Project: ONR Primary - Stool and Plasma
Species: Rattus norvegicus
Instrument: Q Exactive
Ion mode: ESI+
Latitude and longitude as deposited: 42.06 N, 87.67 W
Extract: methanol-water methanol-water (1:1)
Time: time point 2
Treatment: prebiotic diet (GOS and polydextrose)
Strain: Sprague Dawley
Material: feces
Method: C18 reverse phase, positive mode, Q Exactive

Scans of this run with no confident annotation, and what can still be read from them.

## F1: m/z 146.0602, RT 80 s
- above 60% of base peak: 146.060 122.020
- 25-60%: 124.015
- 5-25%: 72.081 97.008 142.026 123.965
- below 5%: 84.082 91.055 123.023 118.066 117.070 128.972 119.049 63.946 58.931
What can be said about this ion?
Composition C9H8NO+; not identified further. Some main peaks are unassigned, so the spectrum may be mixed.

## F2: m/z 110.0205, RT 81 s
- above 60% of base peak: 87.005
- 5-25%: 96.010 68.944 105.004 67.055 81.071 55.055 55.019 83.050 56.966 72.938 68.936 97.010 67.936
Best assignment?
Probably not a sample metabolite as such: magnesium adduct ion, MgC2H4N3O+. A better scan would help confirm this.

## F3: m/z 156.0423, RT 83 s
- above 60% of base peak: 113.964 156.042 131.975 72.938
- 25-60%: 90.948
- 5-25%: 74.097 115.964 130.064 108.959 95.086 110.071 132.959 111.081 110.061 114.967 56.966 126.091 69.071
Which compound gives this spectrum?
No formula scored well. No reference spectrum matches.

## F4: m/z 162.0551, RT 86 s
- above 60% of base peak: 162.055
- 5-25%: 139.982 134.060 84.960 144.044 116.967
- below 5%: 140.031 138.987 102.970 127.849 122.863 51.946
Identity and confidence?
Tentative composition C9H8NO2+.

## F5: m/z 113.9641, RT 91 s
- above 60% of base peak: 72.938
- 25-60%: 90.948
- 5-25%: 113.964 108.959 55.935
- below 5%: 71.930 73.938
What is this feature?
Probably not a sample metabolite as such: iron adduct ion, FeC2H4NO+.

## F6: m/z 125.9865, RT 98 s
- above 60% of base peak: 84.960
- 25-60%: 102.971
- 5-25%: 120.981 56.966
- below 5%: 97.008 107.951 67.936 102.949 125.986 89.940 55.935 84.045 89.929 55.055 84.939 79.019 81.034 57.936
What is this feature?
Probably not a sample metabolite as such: calcium adduct ion, CaC3H4NO2+.

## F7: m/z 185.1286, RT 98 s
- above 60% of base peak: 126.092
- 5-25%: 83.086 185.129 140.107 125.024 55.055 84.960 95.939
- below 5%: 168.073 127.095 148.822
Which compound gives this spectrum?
C9H17N2O2+; most likely C9H16N2O2 as [M+H]+. No structure assigned.
Fragment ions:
- 55.055 C4H7+
- 83.086 C6H11+
- 126.092 C7H12NO+
- 140.107 C8H14NO+
- 185.129 C9H17N2O2+ (precursor)

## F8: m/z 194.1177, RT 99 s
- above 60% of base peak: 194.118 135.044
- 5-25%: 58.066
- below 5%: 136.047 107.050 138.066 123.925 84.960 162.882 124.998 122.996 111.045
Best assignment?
Tentatively (4-carboxyphenyl)methyl-trimethylazanium, C[N+](C)(C)Cc1ccc(C(=O)O)cc1 (C11H16NO2, [M]+).
Ranked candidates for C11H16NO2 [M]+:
- (4-carboxyphenyl)methyl-trimethylazanium, C[N+](C)(C)Cc1ccc(C(=O)O)cc1 0.57
- (3-carboxyphenyl)methyl-trimethylazanium, C[N+](C)(C)Cc1cccc(C(=O)O)c1 0.06
- none of these 0.37
Fragment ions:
- 58.066 C3H8N+
- 107.050 C7H7O+
- 135.044 C8H7O2+
- 194.118 C11H16NO2+ (precursor)

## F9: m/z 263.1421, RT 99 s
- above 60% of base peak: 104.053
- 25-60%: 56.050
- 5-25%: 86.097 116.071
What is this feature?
C11H23N2O3S+; most likely C11H22N2O3S as [M+H]+. No structure assigned.
Ranked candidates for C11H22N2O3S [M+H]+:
- Met-Leu, CSCCC(N)C(=O)NC(CC(C)C)C(=O)O 0.09
- methionylisoleucine, CCC(C)C(NC(=O)C(N)CCSC)C(=O)O 0.08
- none of these 0.83
Fragment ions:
- 56.050 C3H6N+
- 86.097 C5H12N+
- 104.053 C4H10NS+
- 116.071 C5H10NO2+

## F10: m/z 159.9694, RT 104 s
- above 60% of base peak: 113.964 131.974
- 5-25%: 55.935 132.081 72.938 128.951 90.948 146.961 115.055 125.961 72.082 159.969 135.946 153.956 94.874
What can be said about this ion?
Reads as inorganic or metal-containing ion.

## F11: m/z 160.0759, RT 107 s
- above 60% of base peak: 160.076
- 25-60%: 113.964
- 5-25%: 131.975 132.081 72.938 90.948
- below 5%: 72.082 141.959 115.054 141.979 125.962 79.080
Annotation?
Composition C10H10NO+; not identified further.

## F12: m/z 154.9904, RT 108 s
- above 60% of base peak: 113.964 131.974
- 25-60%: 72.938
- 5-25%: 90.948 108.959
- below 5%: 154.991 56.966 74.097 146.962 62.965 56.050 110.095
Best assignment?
Reads as inorganic or metal-containing ion.

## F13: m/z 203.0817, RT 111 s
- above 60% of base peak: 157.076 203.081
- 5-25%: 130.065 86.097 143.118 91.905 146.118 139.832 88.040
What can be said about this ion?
C11H11N2O2+; most likely C11H10N2O2 as [M+H]+. No structure assigned. A better scan would help confirm this.
Fragment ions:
- 88.040 C3H6NO2+
- 130.065 C9H8N+
- 157.076 C10H9N2+
- 203.081 C11H11N2O2+ (precursor)

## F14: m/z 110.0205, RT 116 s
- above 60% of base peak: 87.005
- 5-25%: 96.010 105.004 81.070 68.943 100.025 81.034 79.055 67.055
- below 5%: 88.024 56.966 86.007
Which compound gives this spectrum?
Probably not a sample metabolite as such: magnesium adduct ion, MgC2H4N3O+.

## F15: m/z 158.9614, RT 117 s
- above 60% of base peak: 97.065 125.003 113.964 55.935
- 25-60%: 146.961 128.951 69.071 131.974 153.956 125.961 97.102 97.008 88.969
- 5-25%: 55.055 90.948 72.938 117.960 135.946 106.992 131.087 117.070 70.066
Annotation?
Probably not a sample metabolite as such: iron adduct ion, FeC3H5NO3+.

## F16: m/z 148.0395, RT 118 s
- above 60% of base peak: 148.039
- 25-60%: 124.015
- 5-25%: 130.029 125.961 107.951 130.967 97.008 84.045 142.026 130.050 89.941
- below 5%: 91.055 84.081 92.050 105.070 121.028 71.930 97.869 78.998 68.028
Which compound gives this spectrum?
Composition C8H6NO2+; not identified further.

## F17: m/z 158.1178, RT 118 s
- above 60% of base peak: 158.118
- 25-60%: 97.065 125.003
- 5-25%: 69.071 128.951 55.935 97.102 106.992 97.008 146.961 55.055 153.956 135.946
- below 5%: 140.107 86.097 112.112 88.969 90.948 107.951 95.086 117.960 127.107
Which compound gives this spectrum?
Composition C8H16NO2+; not identified further.

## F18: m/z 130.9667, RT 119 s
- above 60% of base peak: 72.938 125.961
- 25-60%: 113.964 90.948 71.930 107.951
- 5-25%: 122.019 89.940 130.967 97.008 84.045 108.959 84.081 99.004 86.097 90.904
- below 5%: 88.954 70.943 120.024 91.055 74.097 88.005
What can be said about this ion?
Reads as inorganic or metal-containing ion.

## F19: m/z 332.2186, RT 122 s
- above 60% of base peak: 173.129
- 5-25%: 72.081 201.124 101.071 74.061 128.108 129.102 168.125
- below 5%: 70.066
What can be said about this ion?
C15H30N3O5+; most likely C15H29N3O5 as [M+H]+. No structure assigned. Class: Carboxylic acids and derivatives.
Ranked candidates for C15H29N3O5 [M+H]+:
- Thr-Val-Leu, CC(C)CC(NC(=O)C(NC(=O)C(N)C(C)O)C(C)C)C(=O)O 0.21
- Thr-Val-Ile, CCC(C)C(NC(=O)C(NC(=O)C(N)C(C)O)C(C)C)C(=O)O 0.09
- none of these 0.70
Fragment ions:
- 70.066 C4H8N+
- 72.081 C4H10N+
- 74.061 C3H8NO+
- 101.071 C4H9N2O+
- 128.108 C7H14NO+
- 129.102 C6H13N2O+
- 173.129 C8H17N2O2+
- 201.124 C9H17N2O3+

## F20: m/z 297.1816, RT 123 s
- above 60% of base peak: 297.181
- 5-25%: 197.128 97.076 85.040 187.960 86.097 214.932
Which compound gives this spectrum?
Tentative composition C15H25N2O4+. A better scan would help confirm this.
Fragment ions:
- 85.040 C3H5N2O+
- 86.097 C5H12N+
- 97.076 C5H9N2+
- 197.128 C10H17N2O2+
- 297.181 C15H25N2O4+ (precursor)

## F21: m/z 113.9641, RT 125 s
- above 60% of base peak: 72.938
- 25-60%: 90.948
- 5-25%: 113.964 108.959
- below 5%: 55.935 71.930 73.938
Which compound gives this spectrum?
Probably not a sample metabolite as such: iron adduct ion, FeC2H4NO+.

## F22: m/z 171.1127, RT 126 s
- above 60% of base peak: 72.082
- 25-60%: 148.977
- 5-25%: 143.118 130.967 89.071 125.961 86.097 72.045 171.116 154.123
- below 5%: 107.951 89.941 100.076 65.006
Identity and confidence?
C8H15N2O2+; most likely C8H14N2O2 as [M+H]+. No structure assigned. Class: Carboxylic acids and derivatives.
Ranked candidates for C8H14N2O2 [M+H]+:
- 2-methyl-5-propan-2-yl-2,5-dihydropyrazine-3,6-diol, CC1N=C(O)C(C(C)C)N=C1O 0.35
- none of these 0.65
Fragment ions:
- 72.045 C3H6NO+
- 72.082 C4H10N+
- 86.097 C5H12N+
- 89.071 C3H9N2O+
- 143.118 C7H15N2O+
